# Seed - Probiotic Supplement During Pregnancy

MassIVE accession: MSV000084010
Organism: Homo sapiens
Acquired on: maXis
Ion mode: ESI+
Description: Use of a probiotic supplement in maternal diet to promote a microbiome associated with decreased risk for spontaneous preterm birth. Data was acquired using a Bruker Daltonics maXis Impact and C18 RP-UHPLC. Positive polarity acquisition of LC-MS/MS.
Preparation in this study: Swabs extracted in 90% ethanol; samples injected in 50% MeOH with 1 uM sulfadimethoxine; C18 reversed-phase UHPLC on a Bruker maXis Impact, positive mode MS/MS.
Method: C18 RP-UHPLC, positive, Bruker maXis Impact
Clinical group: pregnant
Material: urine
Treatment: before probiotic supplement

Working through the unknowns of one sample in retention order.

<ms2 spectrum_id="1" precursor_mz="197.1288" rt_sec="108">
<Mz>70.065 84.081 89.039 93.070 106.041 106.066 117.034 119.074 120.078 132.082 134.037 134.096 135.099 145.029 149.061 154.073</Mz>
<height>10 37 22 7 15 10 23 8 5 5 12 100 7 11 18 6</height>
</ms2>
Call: Tentative composition C10H17N2O2+. (p = 0.89).
Possible structures for C10H16N2O2 [M+H]+ (probability): 8% Amyclenomycin, NC1C=CC(CCC(N)C(=O)O)C=C1 | 4% alpha-Amino-1H-pyrrole-1-hexanoic acid, NC(CCCCn1cccc1)C(=O)O | 88% none of these
Annotated peaks: m/z 70.065 C4H8N+ | m/z 84.081 C5H10N+ | m/z 89.039 C7H5+ | m/z 93.070 C7H9+ | m/z 106.041 C7H6O+• | m/z 106.066 C7H8N+ | m/z 134.096 C9H12N+

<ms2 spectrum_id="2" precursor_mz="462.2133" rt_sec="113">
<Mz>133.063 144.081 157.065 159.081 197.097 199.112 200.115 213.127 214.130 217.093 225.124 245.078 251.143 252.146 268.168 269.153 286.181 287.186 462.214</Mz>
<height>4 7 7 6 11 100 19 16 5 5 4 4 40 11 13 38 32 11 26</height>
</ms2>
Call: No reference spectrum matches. Formula: undetermined. Neutral losses: C6H8O6 to 286.181. Fragments with one fitting formula: 144.081 C10H10N+.

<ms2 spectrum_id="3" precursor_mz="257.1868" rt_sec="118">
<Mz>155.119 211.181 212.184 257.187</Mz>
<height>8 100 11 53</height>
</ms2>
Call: Likely formula C13H24N2O3 ([M+H]+, ion C13H25N2O3+). (p = 0.85).
Annotated peaks: m/z 155.119 C8H15N2O+ | m/z 211.181 C12H23N2O+ | m/z 257.187 C13H25N2O3+ precursor

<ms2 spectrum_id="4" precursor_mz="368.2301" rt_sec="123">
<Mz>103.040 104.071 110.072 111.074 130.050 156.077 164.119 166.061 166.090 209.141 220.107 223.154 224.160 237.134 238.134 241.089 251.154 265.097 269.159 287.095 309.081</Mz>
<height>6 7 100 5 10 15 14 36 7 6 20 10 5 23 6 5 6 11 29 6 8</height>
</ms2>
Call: Tentatively CC(C)CC(NC(=O)C(Cc1cnc[nH]1)NC(=O)C(N)C(C)C)C(=O)O or a related isomer (C17H29N5O4, [M+H]+). (p = 0.51).
Annotated peaks: m/z 103.040 C4H7O3+ | m/z 104.071 C4H10NO2+ | m/z 110.072 C5H8N3+ | m/z 130.050 C5H8NO3+ | m/z 156.077 C6H10N3O2+ | m/z 164.119 C9H14N3+ | m/z 166.061 C7H8N3O2+ | m/z 224.160 C8H22N3O4+ | m/z 238.134 C15H16N3+

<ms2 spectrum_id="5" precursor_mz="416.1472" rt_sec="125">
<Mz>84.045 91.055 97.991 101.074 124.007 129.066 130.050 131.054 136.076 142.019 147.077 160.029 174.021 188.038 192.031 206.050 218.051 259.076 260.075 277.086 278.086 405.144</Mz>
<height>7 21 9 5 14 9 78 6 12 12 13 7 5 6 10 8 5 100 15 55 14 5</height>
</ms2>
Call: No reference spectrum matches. Formula: undetermined. Fragments with one fitting formula: 136.076 C8H10NO+, 130.050 C5H8NO3+, 129.066 C5H9N2O2+.

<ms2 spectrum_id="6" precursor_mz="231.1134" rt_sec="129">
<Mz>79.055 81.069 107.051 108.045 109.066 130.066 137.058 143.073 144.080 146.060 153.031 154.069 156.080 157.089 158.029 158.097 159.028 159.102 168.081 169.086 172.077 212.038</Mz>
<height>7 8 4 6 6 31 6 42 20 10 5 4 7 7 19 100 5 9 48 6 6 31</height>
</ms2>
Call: [M+H]+ of C13H14N2O2; best candidate, uncertain: Tetrahydroharman-3-carboxylic acid, CC1NC(C(=O)O)Cc2c1[nH]c1ccccc21. Likely class: Harmala alkaloids. (p = 0.70).
Possible structures for C13H14N2O2 [M+H]+ (probability): 70% Tetrahydroharman-3-carboxylic acid, CC1NC(C(=O)O)Cc2c1[nH]c1ccccc21 | 4% CC1c2c([nH]c3ccccc23)CNC1C(=O)O | 26% none of these
Annotated peaks: m/z 79.055 C6H7+ | m/z 81.069 C6H9+ | m/z 108.045 C6H6NO+ | m/z 109.066 C7H9O+ | m/z 130.066 C9H8N+ | m/z 143.073 C10H9N+• | m/z 146.060 C9H8NO+ | m/z 156.080 C11H10N+ | m/z 158.097 C11H12N+ | m/z 168.081 C12H10N+ | m/z 172.077 C11H10NO+

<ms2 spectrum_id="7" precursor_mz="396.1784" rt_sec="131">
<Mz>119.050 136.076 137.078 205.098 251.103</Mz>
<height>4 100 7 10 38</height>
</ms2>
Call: Tentatively Asp-Tyr-Val, CC(C)C(NC(=O)C(Cc1ccc(O)cc1)NC(=O)C(N)CC(=O)O)C(=O)O or a related isomer (C18H25N3O7, [M+H]+). (p = 0.65).
Possible structures for C18H25N3O7 [M+H]+ (probability): 65% Asp-Tyr-Val, CC(C)C(NC(=O)C(Cc1ccc(O)cc1)NC(=O)C(N)CC(=O)O)C(=O)O | 35% none of these
Annotated peaks: m/z 119.050 C8H7O+ | m/z 136.076 C8H10NO+ | m/z 205.098 C11H13N2O2+ | m/z 251.103 C12H15N2O4+

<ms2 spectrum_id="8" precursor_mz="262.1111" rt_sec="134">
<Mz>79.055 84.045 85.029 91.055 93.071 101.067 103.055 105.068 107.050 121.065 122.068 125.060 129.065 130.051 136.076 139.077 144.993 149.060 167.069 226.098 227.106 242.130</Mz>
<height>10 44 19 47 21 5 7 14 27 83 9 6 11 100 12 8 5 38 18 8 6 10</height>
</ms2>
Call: Tentative composition C11H20NO4S+. The call may need more than this one scan. (p = 0.64).
Annotated peaks: m/z 79.055 C6H7+ | m/z 84.045 C4H6NO+ | m/z 85.029 C4H5O2+ | m/z 91.055 C7H7+ | m/z 93.071 C7H9+ | m/z 103.055 C8H7+ | m/z 107.050 C7H7O+ | m/z 121.065 C8H9O+ | m/z 125.060 C7H9O2+ | m/z 130.051 C5H8NO3+ | m/z 136.076 C8H10NO+ | m/z 139.077 C8H11O2+ | m/z 149.060 C9H9O2+

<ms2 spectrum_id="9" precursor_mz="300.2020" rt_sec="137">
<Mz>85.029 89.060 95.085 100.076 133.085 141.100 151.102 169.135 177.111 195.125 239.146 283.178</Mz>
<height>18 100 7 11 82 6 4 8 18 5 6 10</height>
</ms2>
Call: Likely Hexaethylene glycol, OCCOCCOCCOCCOCCOCCO (C12H26O7, [M+NH4]+). (p = 0.87).
Possible structures for C12H26O7 [M+NH4]+ (probability): 87% Hexaethylene glycol, OCCOCCOCCOCCOCCOCCO | 13% none of these
Annotated peaks: m/z 85.029 C4H5O2+ | m/z 89.060 C4H9O2+ from *CCOCCO | m/z 95.085 C7H11+ | m/z 133.085 C6H13O3+ from *CCOCCOCCO

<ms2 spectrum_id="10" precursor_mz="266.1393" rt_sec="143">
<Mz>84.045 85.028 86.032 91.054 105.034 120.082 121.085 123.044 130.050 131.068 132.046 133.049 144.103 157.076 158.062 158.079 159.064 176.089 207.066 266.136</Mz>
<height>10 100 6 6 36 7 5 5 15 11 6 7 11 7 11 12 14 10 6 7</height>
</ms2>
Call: Ion formula C14H20NO4+; adduct and structure open. This scan alone may not settle the call. (p = 0.97).
Annotated peaks: m/z 84.045 C4H6NO+ | m/z 85.028 C4H5O2+ | m/z 91.054 C7H7+ | m/z 105.034 C7H5O+ | m/z 123.044 C7H7O2+ | m/z 130.050 C5H8NO3+ | m/z 133.049 C5H9O4+ | m/z 207.066 C11H11O4+ | m/z 266.136 C14H20NO4+ precursor

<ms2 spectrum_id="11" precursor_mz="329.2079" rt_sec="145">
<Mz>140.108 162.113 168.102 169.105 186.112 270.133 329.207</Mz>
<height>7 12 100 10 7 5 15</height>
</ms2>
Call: Likely formula C16H28N2O5 ([M+H]+, ion C16H29N2O5+). (p = 0.82).
Possible structures for C16H28N2O5 [M+H]+ (probability): 18% C[N+](C)(C)CC(CC(=O)[O-])OC(=O)CCC(=O)N1CCCCC1 (in silico) | 82% none of these
Annotated peaks: m/z 140.108 C8H14NO+ | m/z 162.113 C7H16NO3+ | m/z 168.102 C9H14NO2+ | m/z 186.112 C9H16NO3+ | m/z 270.133 C13H20NO5+ | m/z 329.207 C16H29N2O5+ precursor

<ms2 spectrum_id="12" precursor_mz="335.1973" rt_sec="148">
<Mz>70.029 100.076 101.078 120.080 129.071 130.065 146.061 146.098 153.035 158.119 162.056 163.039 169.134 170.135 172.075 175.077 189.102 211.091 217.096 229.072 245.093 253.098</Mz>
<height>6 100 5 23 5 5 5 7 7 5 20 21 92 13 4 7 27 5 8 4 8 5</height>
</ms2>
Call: Likely formula C18H26N2O4 ([M+H]+, ion C18H27N2O4+). (p = 0.70).
Annotated peaks: m/z 70.029 C3H4NO+ | m/z 100.076 C5H10NO+ | m/z 120.080 C8H10N+ | m/z 130.065 C9H8N+ | m/z 146.061 C9H8NO+ | m/z 163.039 C9H7O3+ | m/z 169.134 C9H17N2O+ | m/z 189.102 C11H13N2O+

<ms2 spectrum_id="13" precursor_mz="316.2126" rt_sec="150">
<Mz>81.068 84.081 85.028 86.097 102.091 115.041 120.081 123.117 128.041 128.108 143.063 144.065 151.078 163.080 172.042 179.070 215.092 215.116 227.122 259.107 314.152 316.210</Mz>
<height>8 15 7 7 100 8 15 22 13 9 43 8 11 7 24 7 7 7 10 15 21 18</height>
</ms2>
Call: Tentative composition C16H30NO5+. (p = 0.55).
Annotated peaks: m/z 84.081 C5H10N+ | m/z 85.028 C4H5O2+ | m/z 86.097 C5H12N+ | m/z 102.091 C5H12NO+ | m/z 120.081 C8H10N+ | m/z 123.117 C9H15+ | m/z 128.108 C7H14NO+ | m/z 215.092 C10H15O5+ | m/z 316.210 C16H30NO5+ precursor

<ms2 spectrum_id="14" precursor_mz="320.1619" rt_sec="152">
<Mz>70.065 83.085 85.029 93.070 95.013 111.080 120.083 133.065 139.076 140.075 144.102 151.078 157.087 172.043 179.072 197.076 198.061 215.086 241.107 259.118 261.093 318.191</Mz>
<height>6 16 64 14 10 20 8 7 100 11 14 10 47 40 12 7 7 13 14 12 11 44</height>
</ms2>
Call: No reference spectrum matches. Formula: undetermined. Fragments with one fitting formula: 157.087 C8H13O3+, 144.102 C7H14NO2+, 93.070 C7H9+, 83.085 C6H11+, 70.065 C4H8N+.

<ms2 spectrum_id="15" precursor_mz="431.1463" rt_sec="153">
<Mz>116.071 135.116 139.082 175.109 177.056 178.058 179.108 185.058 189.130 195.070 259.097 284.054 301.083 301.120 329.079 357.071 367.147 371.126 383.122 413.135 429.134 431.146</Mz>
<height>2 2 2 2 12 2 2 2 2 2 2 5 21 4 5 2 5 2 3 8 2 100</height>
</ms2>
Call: Likely formula C16H28N2O8S ([M+Na]+, ion C16H28N2NaO8S+). Another ion of the same compound would help confirm this. (p = 0.89).
Annotated peaks: m/z 116.071 C5H10NO2+ | m/z 175.109 C10H16NaO+ | m/z 301.083 C10H18N2NaO5S+ | m/z 301.120 C11H22N2NaO4S+ | m/z 367.147 C15H24N2NaO7+ | m/z 371.126 C14H24N2NaO6S+ | m/z 413.135 C16H26N2NaO7S+ | m/z 431.146 C16H28N2NaO8S+ precursor

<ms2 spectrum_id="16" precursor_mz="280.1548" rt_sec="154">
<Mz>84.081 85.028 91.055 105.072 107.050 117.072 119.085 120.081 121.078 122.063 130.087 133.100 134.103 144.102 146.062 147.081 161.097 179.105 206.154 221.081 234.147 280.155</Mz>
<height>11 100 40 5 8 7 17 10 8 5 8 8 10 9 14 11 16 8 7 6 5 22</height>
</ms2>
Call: Ion formula C15H22NO4+; adduct and structure open. This scan alone may not settle the call. (p = 0.97).
Annotated peaks: m/z 84.081 C5H10N+ | m/z 85.028 C4H5O2+ | m/z 91.055 C7H7+ | m/z 107.050 C7H7O+ | m/z 119.085 C9H11+ | m/z 120.081 C8H10N+ | m/z 130.087 C6H12NO2+ | m/z 144.102 C7H14NO2+ | m/z 147.081 C10H11O+ | m/z 161.097 C11H13O+ | m/z 206.154 C13H20NO+ | m/z 221.081 C12H13O4+ | m/z 280.155 C15H22NO4+ precursor

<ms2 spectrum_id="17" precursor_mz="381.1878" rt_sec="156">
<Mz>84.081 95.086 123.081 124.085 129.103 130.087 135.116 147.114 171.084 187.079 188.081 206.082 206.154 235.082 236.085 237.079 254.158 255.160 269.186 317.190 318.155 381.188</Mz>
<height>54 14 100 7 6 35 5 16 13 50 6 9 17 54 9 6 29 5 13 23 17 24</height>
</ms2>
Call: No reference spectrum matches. Candidate ion formulas, none certain: C16H33N2O4S2+ (score 0.13, explains 73%). Fragments with one fitting formula: 130.087 C6H12NO2+, 129.103 C6H13N2O+, 123.081 C8H11O+, 95.086 C7H11+, 84.081 C5H10N+.

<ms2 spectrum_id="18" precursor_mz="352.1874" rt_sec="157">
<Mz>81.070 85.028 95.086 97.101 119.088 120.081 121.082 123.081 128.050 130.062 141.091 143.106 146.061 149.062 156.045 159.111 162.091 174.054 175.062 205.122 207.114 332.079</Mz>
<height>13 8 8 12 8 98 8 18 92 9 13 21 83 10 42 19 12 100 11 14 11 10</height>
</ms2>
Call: Likely formula C17H25N3O5 ([M+H]+, ion C17H26N3O5+). This scan alone may not settle the call. (p = 0.86).
Possible structures for C17H25N3O5 [M+H]+ (probability): 45% Val-Ser-Phe, CC(C)C(N)C(=O)NC(CO)C(=O)NC(Cc1ccccc1)C(=O)O | 55% none of these
Annotated peaks: m/z 81.070 C6H9+ | m/z 85.028 C4H5O2+ | m/z 95.086 C7H11+ | m/z 97.101 C7H13+ | m/z 120.081 C8H10N+ | m/z 123.081 C8H11O+ | m/z 128.050 C9H6N+ | m/z 130.062 C4H8N3O2+ | m/z 141.091 C8H13O2+ | m/z 143.106 C8H15O2+ | m/z 146.061 C9H8NO+ | m/z 156.045 C10H6NO+ | m/z 162.091 C10H12NO+ | m/z 174.054 C10H8NO2+ | m/z 205.122 C11H15N3O+• | m/z 207.114 C11H15N2O2+

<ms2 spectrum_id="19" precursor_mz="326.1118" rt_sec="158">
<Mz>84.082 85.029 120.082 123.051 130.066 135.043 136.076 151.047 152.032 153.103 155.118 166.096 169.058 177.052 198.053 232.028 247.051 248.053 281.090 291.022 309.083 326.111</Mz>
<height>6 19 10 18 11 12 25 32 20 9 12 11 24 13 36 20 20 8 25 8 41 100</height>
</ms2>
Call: Ion formula C15H17N3NaO4+; adduct and structure open. (p = 0.99).
Annotated peaks: m/z 85.029 C4H5O2+ | m/z 130.066 C9H8N+ | m/z 135.043 C6H5N3O+• | m/z 136.076 C8H10NO+ | m/z 151.047 C5H8N2NaO2+ | m/z 152.032 C5H7NNaO3+ | m/z 153.103 C8H13N2O+ | m/z 169.058 C5H10N2NaO3+ | m/z 177.052 C8H10NaO3+ | m/z 198.053 C10H9NNaO2+ | m/z 281.090 C14H14N2NaO3+ | m/z 326.111 C15H17N3NaO4+ precursor

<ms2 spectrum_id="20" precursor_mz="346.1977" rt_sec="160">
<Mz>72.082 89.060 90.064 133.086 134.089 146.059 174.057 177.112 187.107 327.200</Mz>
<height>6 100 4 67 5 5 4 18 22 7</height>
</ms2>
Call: Tentative composition C15H28N3O6+. (p = 0.53).
Annotated peaks: m/z 72.082 C4H10N+ | m/z 89.060 C4H9O2+ | m/z 133.086 C6H13O3+ | m/z 146.059 C9H8NO+ | m/z 177.112 C8H17O4+ | m/z 187.107 C8H15N2O3+

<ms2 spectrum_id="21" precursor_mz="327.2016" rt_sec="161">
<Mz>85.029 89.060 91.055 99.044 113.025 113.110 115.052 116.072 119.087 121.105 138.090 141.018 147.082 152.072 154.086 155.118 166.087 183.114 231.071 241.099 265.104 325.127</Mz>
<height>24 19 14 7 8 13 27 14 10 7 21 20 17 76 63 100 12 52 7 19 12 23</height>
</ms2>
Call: Tentative composition C14H31O8+. This scan alone may not settle the call. Much of the strong signal is not assigned to this ion.

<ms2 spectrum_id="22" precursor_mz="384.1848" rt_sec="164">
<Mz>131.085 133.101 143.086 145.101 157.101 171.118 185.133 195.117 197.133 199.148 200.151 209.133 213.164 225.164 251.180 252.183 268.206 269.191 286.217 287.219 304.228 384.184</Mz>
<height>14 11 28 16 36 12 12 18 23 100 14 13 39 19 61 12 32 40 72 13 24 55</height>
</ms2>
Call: Likely formula C19H29NO5S ([M+H]+, ion C19H30NO5S+). (p = 0.87).
Annotated peaks: m/z 131.085 C10H11+ | m/z 133.101 C10H13+ | m/z 143.086 C11H11+ | m/z 145.101 C11H13+ | m/z 157.101 C12H13+ | m/z 171.118 C13H15+ | m/z 185.133 C14H17+ | m/z 195.117 C15H15+ | m/z 197.133 C15H17+ | m/z 199.148 C15H19+ | m/z 209.133 C16H17+ | m/z 213.164 C16H21+ | m/z 225.164 C17H21+ | m/z 286.217 C19H28NO+ | m/z 304.228 C19H30NO2+ | m/z 384.184 C19H30NO5S+ precursor
